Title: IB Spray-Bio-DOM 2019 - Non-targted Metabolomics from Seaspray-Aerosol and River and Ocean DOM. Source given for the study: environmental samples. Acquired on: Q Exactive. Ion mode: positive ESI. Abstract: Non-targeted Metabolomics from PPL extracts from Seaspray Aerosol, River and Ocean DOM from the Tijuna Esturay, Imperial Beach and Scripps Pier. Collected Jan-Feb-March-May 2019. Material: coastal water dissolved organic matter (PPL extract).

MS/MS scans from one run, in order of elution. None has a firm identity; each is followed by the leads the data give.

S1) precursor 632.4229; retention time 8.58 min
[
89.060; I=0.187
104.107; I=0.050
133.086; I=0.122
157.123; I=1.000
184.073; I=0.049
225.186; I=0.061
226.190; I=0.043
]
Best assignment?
Likely CCCCCCC(=O)OCCOCCOCCOCCOCCOCCOCCOCCOCCOCCOCCO (C29H58O13, [M+NH4]+).
Annotated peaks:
- 89.060 C4H9O2+ (*CCOCCO)
- 157.123 C9H17O2+ (*CCOC(=O)CCCCCC)
- 225.186 C14H25O2+
Chance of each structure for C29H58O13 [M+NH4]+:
- 0.74 CCCCCCC(=O)OCCOCCOCCOCCOCCOCCOCCOCCOCCOCCOCCO
- 0.26 other

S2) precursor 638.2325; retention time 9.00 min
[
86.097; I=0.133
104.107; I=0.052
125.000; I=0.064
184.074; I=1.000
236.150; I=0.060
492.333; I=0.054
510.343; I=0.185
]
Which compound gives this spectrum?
By mass alone: 104.107 C5H14NO+, 86.097 C5H12N+. Tentative formulas, best first: C30H37N3NaO11+ (score 0.19, explains 78%). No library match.

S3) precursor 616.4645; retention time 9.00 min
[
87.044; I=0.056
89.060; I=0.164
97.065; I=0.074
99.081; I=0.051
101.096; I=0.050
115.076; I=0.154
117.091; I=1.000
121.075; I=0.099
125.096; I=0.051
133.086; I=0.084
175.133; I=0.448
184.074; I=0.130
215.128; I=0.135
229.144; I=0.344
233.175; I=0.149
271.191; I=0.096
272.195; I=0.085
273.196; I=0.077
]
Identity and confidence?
Likely PPG (10), CC(O)COC(C)COC(C)COC(C)COC(C)COC(C)COC(C)COC(C)COC(C)COC(C)CO or a close isomer (C30H62O11, [M+NH4]+).
Annotated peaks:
- 87.044 C4H7O2+
- 89.060 C4H9O2+
- 97.065 C6H9O+
- 99.081 C6H11O+
- 101.096 C6H13O+
- 115.076 C6H11O2+
- 117.091 C6H13O2+
- 125.096 C8H13O+
- 175.133 C9H19O3+
- 184.074 C9H12O4+•
- 215.128 C11H19O4+
- 229.144 C12H21O4+
- 233.175 C12H25O4+
- 271.191 C15H27O4+
Chance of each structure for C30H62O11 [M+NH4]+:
- 0.45 PPG (10), CC(O)COC(C)COC(C)COC(C)COC(C)COC(C)COC(C)COC(C)COC(C)COC(C)CO
- 0.05 CC(O)COC(C)COC(C)COC(C)COC(C)COCC(C)OCC(C)OCC(C)OCC(C)OCC(C)O
- 0.50 other

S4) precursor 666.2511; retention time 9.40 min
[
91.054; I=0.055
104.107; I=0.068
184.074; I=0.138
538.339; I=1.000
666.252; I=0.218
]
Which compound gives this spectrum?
By mass alone: 104.107 C5H14NO+, 91.054 C7H7+. Formula: undetermined. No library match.

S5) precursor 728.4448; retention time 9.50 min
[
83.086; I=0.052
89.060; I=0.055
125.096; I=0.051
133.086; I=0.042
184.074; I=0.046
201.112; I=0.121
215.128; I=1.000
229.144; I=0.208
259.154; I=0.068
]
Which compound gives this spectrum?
Likely formula C34H62O15 ([M+NH4]+, ion C34H66NO15+).
Annotated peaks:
- 83.086 C6H11+
- 89.060 C4H9O2+
- 125.096 C8H13O+
- 201.112 C10H17O4+
- 215.128 C11H19O4+
- 229.144 C12H21O4+
- 259.154 C13H23O5+
Chance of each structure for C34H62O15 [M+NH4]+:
- 0.15 O=C(O)CCCCCCCC(=O)OCCOCCOCCOCCOCCOCCOCCOCCOC(=O)CCCCCCCC(=O)O (in silico)
- 0.85 other

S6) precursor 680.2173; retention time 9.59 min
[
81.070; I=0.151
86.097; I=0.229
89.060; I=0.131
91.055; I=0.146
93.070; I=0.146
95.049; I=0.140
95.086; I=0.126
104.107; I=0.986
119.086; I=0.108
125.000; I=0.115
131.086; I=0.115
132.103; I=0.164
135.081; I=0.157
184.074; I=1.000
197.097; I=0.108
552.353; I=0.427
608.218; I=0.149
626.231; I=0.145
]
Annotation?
By mass alone: 135.081 C9H11O+, 132.103 C6H14NO2+, 131.086 C10H11+, 119.086 C9H11+, 104.107 C5H14NO+, 95.086 C7H11+, 95.049 C6H7O+, 93.070 C7H9+, 91.055 C7H7+, 89.060 C4H9O2+, 86.097 C5H12N+, 81.070 C6H9+. Commonly read as 104.107 (choline), though other structures fit. Formula: undetermined. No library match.

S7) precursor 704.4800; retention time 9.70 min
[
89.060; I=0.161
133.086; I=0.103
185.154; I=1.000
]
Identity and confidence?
[M+NH4]+ of C33H66O14; best candidate, uncertain: CCCCCCCCC(=O)OCCOCCOCCOCCOCCOCCOCCOCCOCCOCCOCCOCCO. Class: Fatty Acyls.
Annotated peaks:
- 89.060 C4H9O2+
- 185.154 C11H21O2+
Chance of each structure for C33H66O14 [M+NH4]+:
- 0.68 CCCCCCCCC(=O)OCCOCCOCCOCCOCCOCCOCCOCCOCCOCCOCCOCCO
- 0.32 other

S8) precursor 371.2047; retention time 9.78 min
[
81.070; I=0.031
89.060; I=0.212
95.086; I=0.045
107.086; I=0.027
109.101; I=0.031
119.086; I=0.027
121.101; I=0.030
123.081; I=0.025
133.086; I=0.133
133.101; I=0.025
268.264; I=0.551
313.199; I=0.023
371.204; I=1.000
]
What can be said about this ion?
By mass alone: 121.101 C9H13+, 109.101 C8H13+, 95.086 C7H11+, 89.060 C4H9O2+, 81.070 C6H9+. Commonly read as 89.060 (polyethylene glycol unit), though other structures fit. Formula: undetermined. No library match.
